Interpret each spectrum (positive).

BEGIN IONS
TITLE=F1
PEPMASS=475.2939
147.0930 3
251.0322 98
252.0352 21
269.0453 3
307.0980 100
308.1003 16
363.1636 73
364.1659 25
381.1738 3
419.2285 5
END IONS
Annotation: Tentative composition C26H35N8O+. Another ion of the same compound would help confirm this. Some main peaks are unassigned, so the spectrum may be mixed. tR 5.9 min.

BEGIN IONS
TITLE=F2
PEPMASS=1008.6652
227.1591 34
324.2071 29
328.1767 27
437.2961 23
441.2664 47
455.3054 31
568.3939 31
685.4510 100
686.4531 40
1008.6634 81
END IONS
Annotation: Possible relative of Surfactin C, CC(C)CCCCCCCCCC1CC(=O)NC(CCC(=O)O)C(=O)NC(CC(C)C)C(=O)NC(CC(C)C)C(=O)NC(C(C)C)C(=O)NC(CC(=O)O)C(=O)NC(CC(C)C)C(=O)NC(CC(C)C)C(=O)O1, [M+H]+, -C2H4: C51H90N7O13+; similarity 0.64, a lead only. tR 5.9 min.

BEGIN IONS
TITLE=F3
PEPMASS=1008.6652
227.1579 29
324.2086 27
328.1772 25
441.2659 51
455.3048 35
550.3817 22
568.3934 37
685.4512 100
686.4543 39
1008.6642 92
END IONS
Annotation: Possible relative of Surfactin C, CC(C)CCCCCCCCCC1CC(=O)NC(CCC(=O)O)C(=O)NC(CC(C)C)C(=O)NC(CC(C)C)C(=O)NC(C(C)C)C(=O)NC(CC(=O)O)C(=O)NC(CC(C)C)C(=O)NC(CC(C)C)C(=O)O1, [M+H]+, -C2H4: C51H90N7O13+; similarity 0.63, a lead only. tR 6.0 min.

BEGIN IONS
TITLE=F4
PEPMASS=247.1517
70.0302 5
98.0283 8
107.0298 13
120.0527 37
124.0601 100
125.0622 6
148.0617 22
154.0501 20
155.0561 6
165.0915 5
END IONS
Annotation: No annotation. tR 6.0 min.

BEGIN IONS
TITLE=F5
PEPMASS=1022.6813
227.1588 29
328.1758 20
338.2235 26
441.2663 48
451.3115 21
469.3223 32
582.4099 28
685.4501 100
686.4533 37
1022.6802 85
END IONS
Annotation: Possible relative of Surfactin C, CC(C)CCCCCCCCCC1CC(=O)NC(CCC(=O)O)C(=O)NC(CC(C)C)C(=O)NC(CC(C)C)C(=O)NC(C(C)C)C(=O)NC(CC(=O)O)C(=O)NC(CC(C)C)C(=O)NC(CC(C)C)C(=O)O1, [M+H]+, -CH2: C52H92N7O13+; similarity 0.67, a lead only. tR 6.1 min.

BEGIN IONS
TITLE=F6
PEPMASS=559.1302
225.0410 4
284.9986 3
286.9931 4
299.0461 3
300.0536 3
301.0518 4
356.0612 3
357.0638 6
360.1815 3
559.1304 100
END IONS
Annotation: Tentative composition C26H25ClN6NaO3S+. A better scan would help confirm this. tR 6.2 min.
Chance of each structure for C26H25ClN6O3S [M+Na]+: N#CCCN(C1CCCC1)S(=O)(=O)c1ccc(Nc2ncc3c(n2)-c2ccc(Cl)cc2NC(=O)C3)cc1 (0.08); [C-]#[N+]CCN(C1CCCC1)S(=O)(=O)c1ccc(Nc2ncc3c(n2)-c2ccc(Cl)cc2NC(=O)C3)cc1 (0.03); other (0.89)
Peaks: 559.1304 C26H25ClN6NaO3S+ precursor; 360.1815 C21H22N5O+

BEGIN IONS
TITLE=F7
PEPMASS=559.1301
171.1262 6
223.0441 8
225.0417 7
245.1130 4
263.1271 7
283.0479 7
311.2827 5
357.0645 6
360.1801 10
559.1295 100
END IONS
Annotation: Tentative composition C26H25ClN6NaO3S+. A better scan would help confirm this. tR 6.2 min.
Chance of each structure for C26H25ClN6O3S [M+Na]+: N#CCCN(C1CCCC1)S(=O)(=O)c1ccc(Nc2ncc3c(n2)-c2ccc(Cl)cc2NC(=O)C3)cc1 (0.08); [C-]#[N+]CCN(C1CCCC1)S(=O)(=O)c1ccc(Nc2ncc3c(n2)-c2ccc(Cl)cc2NC(=O)C3)cc1 (0.03); other (0.89)

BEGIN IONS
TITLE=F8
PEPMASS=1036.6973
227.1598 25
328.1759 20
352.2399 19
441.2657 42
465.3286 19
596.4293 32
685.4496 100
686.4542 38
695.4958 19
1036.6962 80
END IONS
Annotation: No annotation. tR 6.3 min.

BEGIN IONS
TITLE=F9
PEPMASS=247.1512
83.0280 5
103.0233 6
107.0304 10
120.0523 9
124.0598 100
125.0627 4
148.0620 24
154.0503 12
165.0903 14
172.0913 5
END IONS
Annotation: No annotation. tR 6.6 min.

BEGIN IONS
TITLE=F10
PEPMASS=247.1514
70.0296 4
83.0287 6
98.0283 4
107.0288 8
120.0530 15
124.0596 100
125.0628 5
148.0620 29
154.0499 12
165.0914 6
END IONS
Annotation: Not annotated. tR 6.7 min.

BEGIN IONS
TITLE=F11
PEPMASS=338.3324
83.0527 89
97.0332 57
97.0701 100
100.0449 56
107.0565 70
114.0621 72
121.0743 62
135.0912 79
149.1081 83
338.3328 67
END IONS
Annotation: Low-mass fragments fit 135.0912 C8H11N2+. tR 6.8 min.

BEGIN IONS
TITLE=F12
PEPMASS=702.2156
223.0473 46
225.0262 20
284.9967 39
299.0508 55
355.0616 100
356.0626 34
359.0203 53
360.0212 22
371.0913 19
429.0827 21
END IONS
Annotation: Ranked ion formulas (unconfirmed): C32H36N3O15+ (score 0.28, explains 100%). tR 6.9 min.

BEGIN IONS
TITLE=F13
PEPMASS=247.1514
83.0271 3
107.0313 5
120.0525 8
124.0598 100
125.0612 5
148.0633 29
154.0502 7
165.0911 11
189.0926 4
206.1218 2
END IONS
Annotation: No annotation. tR 7.3 min.

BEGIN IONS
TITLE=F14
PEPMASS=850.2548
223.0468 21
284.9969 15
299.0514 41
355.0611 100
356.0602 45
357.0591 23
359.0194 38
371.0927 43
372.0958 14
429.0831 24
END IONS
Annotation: Tentative composition C42H44NO18+. Another ion of the same compound would help confirm this. tR 7.6 min.
Peaks: 429.0831 C21H17O10+; 356.0602 C14H14NO10+; 284.9969 C6H7NO12+•; 223.0468 C10H9NO5+•

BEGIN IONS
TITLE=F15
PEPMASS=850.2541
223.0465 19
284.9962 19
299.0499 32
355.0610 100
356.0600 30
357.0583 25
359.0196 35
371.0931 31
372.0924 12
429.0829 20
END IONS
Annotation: Tentative composition C42H44NO18+. Another ion of the same compound would help confirm this. tR 7.6 min.
Peaks: 429.0829 C21H17O10+; 372.0924 C15H18NO10+; 356.0600 C14H14NO10+; 284.9962 C6H7NO12+•

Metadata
Study organism: Skin microbe isolates
MS platform: impact HD
Preparation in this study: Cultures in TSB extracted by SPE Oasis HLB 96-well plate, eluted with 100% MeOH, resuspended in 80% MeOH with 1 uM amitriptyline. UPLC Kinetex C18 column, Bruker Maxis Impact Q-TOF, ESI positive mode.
Run details: medium: TSB; setting: human skin isolate; material: culture extract of skin isolate; extract: SPE HLB, 100% MeOH elution
Title: Human Skin Microbiome Isolates
MassIVE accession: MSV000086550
